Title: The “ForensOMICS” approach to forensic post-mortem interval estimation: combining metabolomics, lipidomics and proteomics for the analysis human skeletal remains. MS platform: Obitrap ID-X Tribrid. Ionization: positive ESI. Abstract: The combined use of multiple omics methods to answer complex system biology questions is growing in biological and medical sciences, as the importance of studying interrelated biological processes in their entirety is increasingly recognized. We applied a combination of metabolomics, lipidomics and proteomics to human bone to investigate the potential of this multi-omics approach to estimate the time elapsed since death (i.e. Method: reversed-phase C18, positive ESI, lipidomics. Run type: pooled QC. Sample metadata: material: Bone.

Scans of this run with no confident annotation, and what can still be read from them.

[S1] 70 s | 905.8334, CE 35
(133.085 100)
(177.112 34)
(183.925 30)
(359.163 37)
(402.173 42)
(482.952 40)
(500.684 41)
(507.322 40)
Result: Tentative composition C57H110NO6+. The selected precursor is its M+1 isotope peak.

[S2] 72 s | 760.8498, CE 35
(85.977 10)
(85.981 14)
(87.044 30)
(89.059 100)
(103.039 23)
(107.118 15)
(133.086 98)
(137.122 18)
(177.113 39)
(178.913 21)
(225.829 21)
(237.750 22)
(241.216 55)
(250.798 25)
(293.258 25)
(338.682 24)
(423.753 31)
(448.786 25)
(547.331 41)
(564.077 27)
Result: Fragments with one fitting formula: 133.086 C6H13O3+, 103.039 C4H7O3+, 89.059 C4H9O2+, 87.044 C4H7O2+. Often a marker: 133.086 (polyethylene glycol unit), 89.059 (polyethylene glycol unit); isomers are possible.

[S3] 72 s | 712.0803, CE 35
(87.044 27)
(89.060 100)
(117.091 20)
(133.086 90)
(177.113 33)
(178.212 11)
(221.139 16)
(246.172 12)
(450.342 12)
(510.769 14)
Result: Fragments with one fitting formula: 117.091 C6H13O2+, 89.060 C4H9O2+, 87.044 C4H7O2+. Often a marker: 89.060 (polyethylene glycol unit); isomers are possible.

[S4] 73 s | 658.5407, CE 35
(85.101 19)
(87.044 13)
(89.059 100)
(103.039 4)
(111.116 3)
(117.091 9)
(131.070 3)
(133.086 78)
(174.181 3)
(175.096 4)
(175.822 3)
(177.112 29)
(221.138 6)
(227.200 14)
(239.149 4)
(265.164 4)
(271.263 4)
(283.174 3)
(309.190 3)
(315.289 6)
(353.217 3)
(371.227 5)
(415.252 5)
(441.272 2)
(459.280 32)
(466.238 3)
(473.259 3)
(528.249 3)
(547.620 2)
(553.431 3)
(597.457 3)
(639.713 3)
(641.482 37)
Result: Tentative composition C41H72NO5+.
Fragment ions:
315.289 C19H39O3+
271.263 C17H35O2+
227.200 C14H27O2+
117.091 C6H13O2+
103.039 C4H7O3+
87.044 C4H7O2+
85.101 C6H13+

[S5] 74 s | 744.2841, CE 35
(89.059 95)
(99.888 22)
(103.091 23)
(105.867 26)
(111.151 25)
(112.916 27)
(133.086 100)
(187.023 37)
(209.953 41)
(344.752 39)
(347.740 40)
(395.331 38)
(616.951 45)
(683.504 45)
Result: Fragments with one fitting formula: 133.086 C6H13O3+, 89.059 C4H9O2+. Often a marker: 133.086 (polyethylene glycol unit), 89.059 (polyethylene glycol unit); isomers are possible.

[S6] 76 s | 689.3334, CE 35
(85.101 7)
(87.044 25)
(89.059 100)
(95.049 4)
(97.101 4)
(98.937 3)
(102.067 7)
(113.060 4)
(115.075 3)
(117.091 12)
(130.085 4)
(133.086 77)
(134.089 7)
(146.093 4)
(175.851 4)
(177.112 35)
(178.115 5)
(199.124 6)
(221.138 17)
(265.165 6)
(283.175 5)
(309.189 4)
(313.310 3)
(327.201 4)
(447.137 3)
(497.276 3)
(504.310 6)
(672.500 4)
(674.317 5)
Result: Fragments with one fitting formula: 133.086 C6H13O3+, 117.091 C6H13O2+, 89.059 C4H9O2+, 87.044 C4H7O2+, 85.101 C6H13+. Often a marker: 133.086 (polyethylene glycol unit), 89.059 (polyethylene glycol unit); isomers are possible. The spectrum may be mixed.

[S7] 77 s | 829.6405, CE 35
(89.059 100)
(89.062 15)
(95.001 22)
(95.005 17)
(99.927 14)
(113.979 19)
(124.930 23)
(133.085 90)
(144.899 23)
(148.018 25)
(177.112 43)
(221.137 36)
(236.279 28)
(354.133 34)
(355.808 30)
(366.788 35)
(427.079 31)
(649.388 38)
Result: Fragments with one fitting formula: 133.085 C6H13O3+, 89.059 C4H9O2+. Often a marker: 133.085 (polyethylene glycol unit), 89.059 (polyethylene glycol unit); isomers are possible.

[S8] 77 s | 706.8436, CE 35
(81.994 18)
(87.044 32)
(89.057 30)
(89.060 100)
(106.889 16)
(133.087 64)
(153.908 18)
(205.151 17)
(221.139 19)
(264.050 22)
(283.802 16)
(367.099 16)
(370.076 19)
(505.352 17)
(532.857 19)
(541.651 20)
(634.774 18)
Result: Fragments with one fitting formula: 89.060 C4H9O2+, 87.044 C4H7O2+. Often a marker: 89.060 (polyethylene glycol unit); isomers are possible.

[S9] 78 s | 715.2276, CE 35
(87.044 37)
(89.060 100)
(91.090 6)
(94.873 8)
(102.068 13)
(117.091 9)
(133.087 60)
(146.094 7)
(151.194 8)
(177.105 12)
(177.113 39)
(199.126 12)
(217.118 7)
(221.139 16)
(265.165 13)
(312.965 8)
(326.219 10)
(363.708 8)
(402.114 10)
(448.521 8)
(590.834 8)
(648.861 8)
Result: Fragments with one fitting formula: 89.060 C4H9O2+, 87.044 C4H7O2+. Often a marker: 89.060 (polyethylene glycol unit); isomers are possible. The spectrum may be mixed.

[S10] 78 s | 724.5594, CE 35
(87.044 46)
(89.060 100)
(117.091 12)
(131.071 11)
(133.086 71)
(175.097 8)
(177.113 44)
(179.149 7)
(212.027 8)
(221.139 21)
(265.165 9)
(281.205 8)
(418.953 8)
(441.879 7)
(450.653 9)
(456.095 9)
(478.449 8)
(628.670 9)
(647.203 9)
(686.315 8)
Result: Fragments with one fitting formula: 89.060 C4H9O2+, 87.044 C4H7O2+. Often a marker: 89.060 (polyethylene glycol unit); isomers are possible.

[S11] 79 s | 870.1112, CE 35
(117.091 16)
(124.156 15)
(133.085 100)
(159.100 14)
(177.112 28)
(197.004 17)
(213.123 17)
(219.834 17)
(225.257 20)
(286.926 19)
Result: Fragments with one fitting formula: 133.085 C6H13O3+, 117.091 C6H13O2+. Often a marker: 133.085 (polyethylene glycol unit); isomers are possible. The spectrum may be mixed.

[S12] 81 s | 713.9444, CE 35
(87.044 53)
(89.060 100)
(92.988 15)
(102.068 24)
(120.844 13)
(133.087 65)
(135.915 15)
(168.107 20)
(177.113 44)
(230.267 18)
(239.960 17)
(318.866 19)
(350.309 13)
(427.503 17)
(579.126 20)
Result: Fragments with one fitting formula: 89.060 C4H9O2+, 87.044 C4H7O2+. Often a marker: 89.060 (polyethylene glycol unit); isomers are possible. The spectrum may be mixed.

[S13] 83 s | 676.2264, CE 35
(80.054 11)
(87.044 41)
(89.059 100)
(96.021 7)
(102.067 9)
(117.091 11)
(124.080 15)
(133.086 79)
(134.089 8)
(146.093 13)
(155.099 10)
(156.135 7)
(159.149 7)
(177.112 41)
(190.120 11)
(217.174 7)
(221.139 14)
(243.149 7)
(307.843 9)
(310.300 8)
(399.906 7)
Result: Fragments with one fitting formula: 159.149 C8H19N2O+, 133.086 C6H13O3+, 117.091 C6H13O2+, 89.059 C4H9O2+, 87.044 C4H7O2+. Often a marker: 133.086 (polyethylene glycol unit), 89.059 (polyethylene glycol unit); isomers are possible.

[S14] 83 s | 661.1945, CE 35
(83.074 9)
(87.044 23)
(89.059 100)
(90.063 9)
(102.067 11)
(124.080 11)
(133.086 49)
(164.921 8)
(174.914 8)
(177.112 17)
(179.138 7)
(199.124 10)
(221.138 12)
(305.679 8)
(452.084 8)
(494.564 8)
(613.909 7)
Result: Fragments with one fitting formula: 133.086 C6H13O3+, 89.059 C4H9O2+, 87.044 C4H7O2+. Often a marker: 133.086 (polyethylene glycol unit), 89.059 (polyethylene glycol unit); isomers are possible. The spectrum may be mixed.

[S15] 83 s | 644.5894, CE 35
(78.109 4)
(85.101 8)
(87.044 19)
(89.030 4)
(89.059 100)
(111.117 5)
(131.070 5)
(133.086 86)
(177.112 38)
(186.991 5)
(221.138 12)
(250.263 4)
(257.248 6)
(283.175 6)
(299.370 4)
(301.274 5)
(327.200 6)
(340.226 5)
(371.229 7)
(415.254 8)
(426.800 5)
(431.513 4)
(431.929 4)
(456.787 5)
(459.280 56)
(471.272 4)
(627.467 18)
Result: Fragments with one fitting formula: 133.086 C6H13O3+, 89.059 C4H9O2+, 87.044 C4H7O2+, 85.101 C6H13+. Often a marker: 133.086 (polyethylene glycol unit), 89.059 (polyethylene glycol unit); isomers are possible.

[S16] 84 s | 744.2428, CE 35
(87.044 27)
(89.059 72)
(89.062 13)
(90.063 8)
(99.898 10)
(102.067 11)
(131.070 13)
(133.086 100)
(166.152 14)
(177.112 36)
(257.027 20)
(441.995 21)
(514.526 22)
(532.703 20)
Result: Fragments with one fitting formula: 133.086 C6H13O3+, 131.070 C6H11O3+, 89.059 C4H9O2+, 87.044 C4H7O2+. Often a marker: 133.086 (polyethylene glycol unit), 89.059 (polyethylene glycol unit); isomers are possible.
